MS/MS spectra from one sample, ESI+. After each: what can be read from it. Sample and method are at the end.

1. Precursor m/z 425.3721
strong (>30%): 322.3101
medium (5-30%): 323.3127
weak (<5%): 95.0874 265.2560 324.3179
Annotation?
[M+H]+ of C25H48N2O3; a weak lead is CCCCCCCCC=CCCCCCCCC(=O)NCCC[N+](C)(C)CC(=O)[O-] or something close to it. (p = 0.69). RT = 7.9 min.
Chance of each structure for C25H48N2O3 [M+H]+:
CCCCCCCCC=CCCCCCCCC(=O)NCCC[N+](C)(C)CC(=O)[O-]: 69%
other: 31%
Peaks:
322.3101 C21H40NO+

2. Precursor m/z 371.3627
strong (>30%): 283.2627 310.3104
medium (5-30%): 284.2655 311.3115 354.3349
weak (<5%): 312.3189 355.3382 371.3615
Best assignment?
Ion C22H47N2O2+, likely [M+H]+ of C22H46N2O2; structure open. (p = 0.97). RT = 8.3 min.
Chance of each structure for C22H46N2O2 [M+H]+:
N-[2-(2-hydroxyethylamino)ethyl]octadecanamide, CCCCCCCCCCCCCCCCCC(=O)NCCNCCO: 30%
N-(2-aminoethyl)-N-(2-hydroxyethyl)octadecanamide, CCCCCCCCCCCCCCCCCC(=O)N(CCN)CCO: 3%
other: 67%
Peaks:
283.2627 C18H35O2+ loss of C4H12N2
310.3104 C20H40NO+ loss of C2H7NO
354.3349 C22H44NO2+ loss of NH3
371.3615 C22H47N2O2+ precursor

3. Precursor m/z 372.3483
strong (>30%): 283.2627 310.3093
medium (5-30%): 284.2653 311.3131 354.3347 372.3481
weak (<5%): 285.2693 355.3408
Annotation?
Ion C22H46NO3+, likely [M+H]+ of C22H45NO3; structure open. (p = 0.82). RT = 8.3 min.
Chance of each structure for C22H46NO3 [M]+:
2-hexadecanoyloxyethyl-(2-hydroxyethyl)-dimethylazanium, CCCCCCCCCCCCCCCC(=O)OCC[N+](C)(C)CCO: 11%
other: 89%
Peaks:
283.2627 C18H35O2+ loss of C4H11NO
310.3093 C20H40NO+ loss of C2H6O2
354.3347 C22H44NO2+ loss of H2O
372.3481 C22H46NO3+ precursor

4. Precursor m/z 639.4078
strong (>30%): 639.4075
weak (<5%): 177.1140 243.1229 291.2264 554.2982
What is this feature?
Best ion formula, uncertain: C35H59O10+. This scan alone may not settle the call. RT = 8.4 min

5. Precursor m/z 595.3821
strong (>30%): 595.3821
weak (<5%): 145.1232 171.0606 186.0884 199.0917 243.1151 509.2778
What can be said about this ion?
[M+H]+ of C33H54O9; probably CC(C)CCC(O)C(C)C1C(OC2OC(CO)C(O)C(O)C2O)CC2C3CC=C4CC(O)CCC4(C)C3CC(=O)C21C or a near isomer. (p = 0.72). RT = 8.4 min.
Chance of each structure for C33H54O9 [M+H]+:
CC(C)CCC(O)C(C)C1C(OC2OC(CO)C(O)C(O)C2O)CC2C3CC=C4CC(O)CCC4(C)C3CC(=O)C21C: 72%
other: 28%
Peaks:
145.1232 C8H17O2+
243.1151 C19H15+
509.2778 C27H41O9+ loss of C6H14
595.3821 C33H55O9+ precursor

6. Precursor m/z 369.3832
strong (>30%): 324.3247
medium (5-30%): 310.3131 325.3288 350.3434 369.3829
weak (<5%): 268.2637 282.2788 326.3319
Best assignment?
[M+H]+ of C23H48N2O; probably Stearamidopropyl dimethylamine, CCCCCCCCCCCCCCCCCC(=O)NCCCN(C)C or a near isomer. Likely class: Fatty Acyls. (p = 0.80). RT = 8.6 min.
Chance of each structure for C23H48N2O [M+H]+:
Stearamidopropyl dimethylamine, CCCCCCCCCCCCCCCCCC(=O)NCCCN(C)C: 80%
other: 20%
Peaks:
310.3131 C20H40NO+ loss of C3H9N
324.3247 C21H42NO+ loss of C2H7N
369.3829 C23H49N2O+ precursor

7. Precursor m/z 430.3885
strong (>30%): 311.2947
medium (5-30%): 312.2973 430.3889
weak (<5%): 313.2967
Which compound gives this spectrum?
[M]+ of C25H52NO4; a weak lead is bis(2-hydroxyethyl)-methyl-(2-octadecanoyloxyethyl)azanium, CCCCCCCCCCCCCCCCCC(=O)OCC[N+](C)(CCO)CCO or something close to it. (p = 0.62). RT = 8.9 min.
Chance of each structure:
bis(2-hydroxyethyl)-methyl-(2-octadecanoyloxyethyl)azanium, CCCCCCCCCCCCCCCCCC(=O)OCC[N+](C)(CCO)CCO as [M]+: 62%
2-(2-prop-2-enoxyethoxy)ethyl octadecanoate, C=CCOCCOCCOC(=O)CCCCCCCCCCCCCCCCC as [M+NH4]+: 4%
2-[2-[2-(methylamino)ethoxy]ethoxy]ethyl octadecanoate, CCCCCCCCCCCCCCCCCC(=O)OCCOCCOCCNC as [M+H]+: 3%
other: 31%
Peaks:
311.2947 C20H39O2+
430.3889 C25H52NO4+ precursor

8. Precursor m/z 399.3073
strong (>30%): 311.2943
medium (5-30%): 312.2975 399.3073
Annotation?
[M+Na]+ of C21H44O5; a weak lead is 2-[2-[2-(2-tridecan-7-yloxyethoxy)ethoxy]ethoxy]ethanol, CCCCCCC(CCCCCC)OCCOCCOCCOCCO or something close to it. Likely class: Organooxygen compounds. This ion alone may not settle the call. (p = 0.51). RT = 9.1 min.
Peaks:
311.2943 C20H39O2+ loss of CH5NaO3
399.3073 C21H44NaO5+ precursor

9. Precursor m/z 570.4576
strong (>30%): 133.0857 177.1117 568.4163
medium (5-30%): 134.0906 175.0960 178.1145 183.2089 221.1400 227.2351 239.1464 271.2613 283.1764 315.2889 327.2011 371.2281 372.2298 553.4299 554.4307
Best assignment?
Ion C29H64NO9+, likely [M+NH4]+ of C29H60O9; structure open. (p = 0.83). RT = 9.1 min.
Chance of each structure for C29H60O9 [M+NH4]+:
CCCCCCCCCCCCCOCCOCCOCCOCCOCCOCCOCCOCCO: 19%
CC(C)CCCCCCCCCCOCCOCCOCCOCCOCCOCCOCCOCCO: 5%
other: 76%
Peaks:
133.0857 C6H13O3+
175.0960 C8H15O4+
177.1117 C8H17O4+
183.2089 C13H27+
221.1400 C10H21O5+
227.2351 C15H31O+
239.1464 C10H23O6+
271.2613 C17H35O2+
283.1764 C12H27O7+
327.2011 C14H31O8+
371.2281 C16H35O9+
553.4299 C29H61O9+ loss of NH3

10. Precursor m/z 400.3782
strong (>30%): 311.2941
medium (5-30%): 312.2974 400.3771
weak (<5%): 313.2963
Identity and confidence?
[M]+ of C24H50NO3; a weak lead is 2-hydroxyethyl-dimethyl-(2-octadecanoyloxyethyl)azanium, CCCCCCCCCCCCCCCCCC(=O)OCC[N+](C)(C)CCO or something close to it. (p = 0.59). RT = 9.1 min.
Chance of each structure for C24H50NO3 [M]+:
2-hydroxyethyl-dimethyl-(2-octadecanoyloxyethyl)azanium, CCCCCCCCCCCCCCCCCC(=O)OCC[N+](C)(C)CCO: 59%
other: 41%
Peaks:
311.2941 C20H39O2+ loss of C4H11NO
400.3771 C24H50NO3+ precursor

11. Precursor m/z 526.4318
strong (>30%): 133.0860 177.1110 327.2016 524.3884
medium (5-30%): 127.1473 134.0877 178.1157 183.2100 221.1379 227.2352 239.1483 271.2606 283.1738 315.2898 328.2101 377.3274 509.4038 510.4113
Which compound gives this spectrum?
Ion C27H60NO8+, likely [M+NH4]+ of C27H56O8; structure open. (p = 0.75). RT = 9.1 min.
Chance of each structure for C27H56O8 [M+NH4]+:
CCCCCCCCCCCCCOCCOCCOCCOCCOCCOCCOCCO: 18%
CC(C)CCCCCCCCCCOCCOCCOCCOCCOCCOCCOCCO: 15%
other: 67%
Peaks:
127.1473 C9H19+
183.2100 C13H27+
227.2352 C15H31O+
239.1483 C10H23O6+
271.2606 C17H35O2+
283.1738 C12H27O7+
327.2016 C14H31O8+
377.3274 C21H45O5+
509.4038 C27H57O8+ loss of NH3

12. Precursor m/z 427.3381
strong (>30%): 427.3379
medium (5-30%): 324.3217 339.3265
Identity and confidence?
[M+Na]+ of C23H48O5; a weak lead is 2-[2-[2-(2-pentadecoxyethoxy)ethoxy]ethoxy]ethanol, CCCCCCCCCCCCCCCOCCOCCOCCOCCO or something close to it. This ion alone may not settle the call. (p = 0.63). RT = 9.9 min.
Peaks:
339.3265 C22H43O2+ loss of CH5NaO3
427.3379 C23H48NaO5+ precursor

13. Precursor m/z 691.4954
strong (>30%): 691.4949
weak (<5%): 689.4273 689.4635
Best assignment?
Best ion formula, uncertain: C35H72NaO11+. This scan alone may not settle the call. RT = 9.9 min

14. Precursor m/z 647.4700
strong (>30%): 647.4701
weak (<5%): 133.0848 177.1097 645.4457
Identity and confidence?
Best ion formula, uncertain: C33H68NaO10+. This scan alone may not settle the call. RT = 10.0 min

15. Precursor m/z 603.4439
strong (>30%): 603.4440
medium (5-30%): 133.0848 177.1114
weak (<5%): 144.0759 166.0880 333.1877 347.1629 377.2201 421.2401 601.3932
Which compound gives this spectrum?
Ion C31H64NaO9+, likely [M+Na]+ of C31H64O9; structure open. (p = 0.77). RT = 10.0 min.
Chance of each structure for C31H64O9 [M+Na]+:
CCCCCCCCCCCCCCCOCCOCCOCCOCCOCCOCCOCCOCCO: 28%
CCCCCCCCCCCCCOCCOCCOCCOCCOCCOCCOCCOCCOCC: 16%
CCCCCCCCCCCCOCC(C)OCC(C)OCC(C)OCCOCCOCCOCCOCCO: 4%
other: 52%
Peaks:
333.1877 C14H30NaO7+
421.2401 C18H38NaO9+
603.4440 C31H64NaO9+ precursor

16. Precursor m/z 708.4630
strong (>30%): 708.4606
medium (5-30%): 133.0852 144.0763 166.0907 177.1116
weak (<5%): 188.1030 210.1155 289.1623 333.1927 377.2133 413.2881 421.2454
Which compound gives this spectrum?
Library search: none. Candidate ion formulas, none certain: C39H67NO8P+ (100% of fragment height). RT = 10.7 min

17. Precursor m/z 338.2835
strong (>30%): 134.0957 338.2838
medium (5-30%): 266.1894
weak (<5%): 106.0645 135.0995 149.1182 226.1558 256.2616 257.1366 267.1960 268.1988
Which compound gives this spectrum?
Likely CC(C)(C)CC(C)(C)c1ccc(Nc2ccc(C(C)(C)C)cc2)cc1 (C24H35N, [M+H]+). (p = 0.75). RT = 11.0 min.
Chance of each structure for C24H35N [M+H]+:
CC(C)(C)CC(C)(C)c1ccc(Nc2ccc(C(C)(C)C)cc2)cc1: 75%
other: 25%
Peaks:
134.0957 C9H12N+
266.1894 C19H24N+ loss of C5H12
338.2838 C24H36N+ precursor

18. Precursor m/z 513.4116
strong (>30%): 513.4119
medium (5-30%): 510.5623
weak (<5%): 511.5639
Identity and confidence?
Composition C28H58NaO6+; not identified further. This ion alone may not settle the call. RT = 11.2 min

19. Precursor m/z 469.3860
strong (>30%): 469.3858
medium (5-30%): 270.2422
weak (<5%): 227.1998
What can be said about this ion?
Composition C26H54NaO5+; not identified further. This ion alone may not settle the call. RT = 11.5 min

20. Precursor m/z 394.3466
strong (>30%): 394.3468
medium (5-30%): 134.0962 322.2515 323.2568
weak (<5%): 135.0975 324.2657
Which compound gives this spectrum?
Likely DODPA, CC(C)(C)CC(C)(C)c1ccc(Nc2ccc(C(C)(C)CC(C)(C)C)cc2)cc1 (C28H43N, [M+H]+). Likely class: Benzene and substituted derivatives. (p = 0.71). RT = 12.0 min.
Chance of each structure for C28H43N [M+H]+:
DODPA, CC(C)(C)CC(C)(C)c1ccc(Nc2ccc(C(C)(C)CC(C)(C)C)cc2)cc1: 71%
CCCCCC(C)(C)c1ccc(Nc2ccc(C(C)(C)CCCCC)cc2)cc1: 12%
CCC(C)(C)C(C)(C)c1ccc(Nc2ccc(C(C)(C)C(C)(C)CC)cc2)cc1: 4%
other: 13%
Peaks:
134.0962 C9H12N+
322.2515 C23H32N+ loss of C5H12
324.2657 C23H34N+ loss of C5H10
394.3468 C28H44N+ precursor

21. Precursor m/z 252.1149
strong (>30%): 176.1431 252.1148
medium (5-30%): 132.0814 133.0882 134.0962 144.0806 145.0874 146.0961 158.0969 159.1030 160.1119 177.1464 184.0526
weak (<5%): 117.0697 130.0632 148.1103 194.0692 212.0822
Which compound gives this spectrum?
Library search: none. Candidate ion formulas, none certain: C14H19ClNO+ (83% of fragment height). RT = 14.2 min

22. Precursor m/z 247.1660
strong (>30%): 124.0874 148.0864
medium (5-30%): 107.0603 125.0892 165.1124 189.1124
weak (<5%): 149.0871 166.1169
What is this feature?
Best ion formula, uncertain: C12H19N6+. (p = 0.74). RT = 14.2 min.
Peaks:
107.0603 C6H7N2+
124.0874 C6H10N3+
148.0864 C8H10N3+ loss of C4H9N3
165.1124 C8H13N4+ loss of C4H6N2
189.1124 C10H13N4+ loss of C2H6N2

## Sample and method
Source given for the study: Homo sapiens
Instrument: maXis
Preparation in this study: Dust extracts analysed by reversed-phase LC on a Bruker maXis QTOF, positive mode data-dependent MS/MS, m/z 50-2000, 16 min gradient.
Material: child mattress dust
Health: no asthma
Data set: Mattress Dust
Accession: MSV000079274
